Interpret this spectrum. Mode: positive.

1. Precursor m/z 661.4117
mz:81.0705 rel_int:56 id:C6H9+,
mz:83.0862 rel_int:49 id:C6H11+,
mz:85.1017 rel_int:74 id:C6H13+,
mz:87.0446 rel_int:85 id:C4H7O2+,
mz:89.0602 rel_int:363,
mz:93.0703 rel_int:39 id:C7H9+,
mz:95.0860 rel_int:75 id:C7H11+,
mz:97.1016 rel_int:43 id:C7H13+,
mz:107.0858 rel_int:38 id:C8H11+,
mz:109.1015 rel_int:59 id:C8H13+,
mz:117.0911 rel_int:46 id:C6H13O2+,
mz:125.0963 rel_int:41 id:C8H13O+,
mz:133.0860 rel_int:210,
mz:150.0525 rel_int:43 id:C6H9NNaO2+,
mz:177.1122 rel_int:66,
mz:185.1560 rel_int:33,
mz:222.1097 rel_int:81,
mz:227.1306 rel_int:40,
mz:227.2006 rel_int:65 id:C14H27O2+,
mz:283.2633 rel_int:43 id:C18H35O2+,
mz:335.1945 rel_int:35,
mz:377.2039 rel_int:81,
mz:462.2577 rel_int:53,
mz:476.2729 rel_int:140,
mz:477.2764 rel_int:31,
mz:589.3560 rel_int:139 id:C29H50N4NaO7+,
mz:590.3602 rel_int:63,
mz:661.4138 rel_int:999 id:C33H58N4NaO8+ precursor
What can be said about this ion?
Likely formula C33H58N4O8 ([M+Na]+, ion C33H58N4NaO8+). Class: Peptidomimetics. This ion alone may not settle the call. Eluted at 5.7 min.

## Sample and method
Sample origin: Homo sapiens
MS platform: Q Exactive
Preparation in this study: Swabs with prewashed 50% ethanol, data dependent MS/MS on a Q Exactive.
Run details: material: skin or object surface swab; extract: 50% ethanol swab
Study: MS Group 4 Person 4.1 through 4.4
MassIVE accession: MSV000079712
